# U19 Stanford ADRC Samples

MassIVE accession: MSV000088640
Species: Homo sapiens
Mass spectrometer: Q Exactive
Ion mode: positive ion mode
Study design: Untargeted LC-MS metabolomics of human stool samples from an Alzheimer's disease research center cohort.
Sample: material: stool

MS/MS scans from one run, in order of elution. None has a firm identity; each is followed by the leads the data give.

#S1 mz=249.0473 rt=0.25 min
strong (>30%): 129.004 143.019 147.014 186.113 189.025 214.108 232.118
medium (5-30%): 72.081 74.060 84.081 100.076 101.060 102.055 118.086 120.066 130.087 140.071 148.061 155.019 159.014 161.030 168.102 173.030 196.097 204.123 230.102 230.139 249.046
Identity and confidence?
By mass alone: 140.071 C7H10NO2+, 102.055 C4H8NO2+, 101.060 C5H9O2+, 74.060 C3H8NO+.

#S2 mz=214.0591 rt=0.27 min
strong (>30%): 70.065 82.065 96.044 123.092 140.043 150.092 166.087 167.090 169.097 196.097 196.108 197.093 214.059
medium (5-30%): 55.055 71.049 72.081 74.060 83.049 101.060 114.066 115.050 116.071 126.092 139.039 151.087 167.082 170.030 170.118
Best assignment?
Tentative composition C6H13KN3O3+. A better scan would help confirm this.

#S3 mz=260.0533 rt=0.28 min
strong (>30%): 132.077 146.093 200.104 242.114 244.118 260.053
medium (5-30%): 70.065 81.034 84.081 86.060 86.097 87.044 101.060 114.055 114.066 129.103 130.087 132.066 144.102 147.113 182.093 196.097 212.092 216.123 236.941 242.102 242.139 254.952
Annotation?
Tentative composition C6H15NO8P+. A better scan would help confirm this.

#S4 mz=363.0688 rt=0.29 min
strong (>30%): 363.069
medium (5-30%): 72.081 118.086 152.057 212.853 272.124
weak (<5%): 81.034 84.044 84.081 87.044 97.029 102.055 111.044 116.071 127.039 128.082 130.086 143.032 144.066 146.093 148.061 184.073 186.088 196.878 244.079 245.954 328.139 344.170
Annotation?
By mass alone: 148.061 C5H10NO4+, 146.093 C5H12N3O2+, 144.066 C6H10NO3+, 130.086 C6H12NO2+, 128.082 C5H10N3O+, 127.039 C6H7O3+, 118.086 C5H12NO2+, 116.071 C5H10NO2+, 111.044 C6H7O2+, 102.055 C4H8NO2+, 97.029 C5H5O2+, 87.044 C4H7O2+, 84.081 C5H10N+, 84.044 C4H6NO+, 81.034 C5H5O+, 72.081 C4H10N+.

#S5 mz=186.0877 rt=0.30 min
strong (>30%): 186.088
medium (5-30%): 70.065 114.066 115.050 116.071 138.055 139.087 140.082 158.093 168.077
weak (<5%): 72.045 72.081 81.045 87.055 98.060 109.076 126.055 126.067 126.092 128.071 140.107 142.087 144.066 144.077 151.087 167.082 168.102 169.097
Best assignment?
Tentative composition C7H12N3O3+. Estimated probability 0.56.
Annotated peaks: 70.065 C4H8N+ (C3H4N2O3 lost); 72.045 C3H6NO+ (C4H6N2O2 lost); 72.081 C4H10N+ (C3H2N2O3 lost); 81.045 C4H5N2+ (C3H7NO3 lost); 87.055 C3H7N2O+ (C4H5NO2 lost); 98.060 C5H8NO+ (C2H4N2O2 lost); 109.076 C6H9N2+ (CH3NO3 lost); 114.066 C4H8N3O+ (C3H4O2 lost); 115.050 C4H7N2O2+ (C3H5NO lost); 116.071 C5H10NO2+ (C2H2N2O lost); 126.055 C6H8NO2+ (CH4N2O lost); 126.067 C5H8N3O+ (C2H4O2 lost); 128.071 C6H10NO2+ (CH2N2O lost); 140.082 C6H10N3O+ (CH2O2 lost); 144.066 C6H10NO3+ (CH2N2 lost); 144.077 C5H10N3O2+ (C2H2O lost); 158.093 C6H12N3O2+ (CO lost); 168.077 C7H10N3O2+ (H2O lost); 186.088 precursor

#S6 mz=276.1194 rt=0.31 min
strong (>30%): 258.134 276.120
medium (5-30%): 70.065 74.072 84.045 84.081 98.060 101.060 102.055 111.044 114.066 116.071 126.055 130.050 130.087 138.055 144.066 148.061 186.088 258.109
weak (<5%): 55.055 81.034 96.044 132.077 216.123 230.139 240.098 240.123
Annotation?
Tentative composition C10H18N3O6+. Estimated probability 0.78.
Annotated peaks: 55.055 C4H7+; 70.065 C4H8N+; 81.034 C5H5O+ (C5H13N3O5 lost); 84.045 C4H6NO+ (C6H12N2O5 lost); 84.081 C5H10N+ (C5H8N2O6 lost); 96.044 C5H6NO+ (C5H12N2O5 lost); 98.060 C5H8NO+ (C5H10N2O5 lost); 101.060 C5H9O2+ (C5H9N3O4 lost); 102.055 C4H8NO2+ (C6H10N2O4 lost); 111.044 C6H7O2+ (C4H11N3O4 lost); 114.066 C4H8N3O+ (C6H10O5 lost); 116.071 C5H10NO2+ (C5H8N2O4 lost); 126.055 C6H8NO2+ (C4H10N2O4 lost); 130.050 C5H8NO3+ (C5H10N2O3 lost); 130.087 C6H12NO2+ (C4H6N2O4 lost); 132.077 C4H10N3O2+ (C6H8O4 lost); 138.055 C7H8NO2+ (C3H10N2O4 lost); 144.066 C6H10NO3+ (C4H8N2O3 lost); 148.061 C5H10NO4+ (C5H8N2O2 lost); 186.088 C7H12N3O3+ (C3H6O3 lost); 240.098 C10H14N3O4+ (2 H2O lost); 258.109 C10H16N3O5+ (H2O lost); 276.120 precursor

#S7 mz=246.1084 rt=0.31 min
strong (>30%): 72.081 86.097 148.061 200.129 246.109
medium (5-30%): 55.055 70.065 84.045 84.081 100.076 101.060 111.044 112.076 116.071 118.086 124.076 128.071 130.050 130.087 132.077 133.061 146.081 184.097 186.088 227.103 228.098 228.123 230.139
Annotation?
Ion formula C9H16N3O5+; adduct and structure open. A better scan would help confirm this. Estimated probability 0.95.
Annotated peaks: 55.055 C4H7+ (C5H9N3O5 lost); 70.065 C4H8N+ (C5H8N2O5 lost); 72.081 C4H10N+ (C5H6N2O5 lost); 84.045 C4H6NO+ (C5H10N2O4 lost); 84.081 C5H10N+ (C4H6N2O5 lost); 86.097 C5H12N+ (C4H4N2O5 lost); 100.076 C5H10NO+ (C4H6N2O4 lost); 101.060 C5H9O2+ (C4H7N3O3 lost); 111.044 C6H7O2+ (C3H9N3O3 lost); 112.076 C6H10NO+ (C3H6N2O4 lost); 116.071 C5H10NO2+ (C4H6N2O3 lost); 118.086 C5H12NO2+ (C4H4N2O3 lost); 124.076 C7H10NO+ (C2H6N2O4 lost); 128.071 C6H10NO2+ (C3H6N2O3 lost); 130.050 C5H8NO3+ (C4H8N2O2 lost); 130.087 C6H12NO2+ (C3H4N2O3 lost); 132.077 C4H10N3O2+ (C5H6O3 lost); 133.061 C4H9N2O3+ (C5H7NO2 lost); 146.081 C6H12NO3+ (C3H4N2O2 lost); 148.061 C5H10NO4+ (C4H6N2O lost); 186.088 C7H12N3O3+ (C2H4O2 lost); 228.098 C9H14N3O4+ (H2O lost); 246.109 precursor

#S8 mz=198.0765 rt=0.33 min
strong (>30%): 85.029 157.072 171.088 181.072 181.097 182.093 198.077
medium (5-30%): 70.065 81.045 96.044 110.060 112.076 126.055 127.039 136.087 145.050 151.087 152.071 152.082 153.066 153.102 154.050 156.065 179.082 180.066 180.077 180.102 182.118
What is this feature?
Precursor loses H2O to 180.066, CH2O2 to 152.071, C3H2O3 to 112.076. By mass alone: 154.050 C7H8NO3+, 153.066 C7H9N2O2+, 152.082 C7H10N3O+, 152.071 C8H10NO2+, 145.050 C6H9O4+, 127.039 C6H7O3+, 126.055 C6H8NO2+, 112.076 C6H10NO+, 110.060 C6H8NO+, 96.044 C5H6NO+, 85.029 C4H5O2+, 81.045 C4H5N2+, 70.065 C4H8N+.
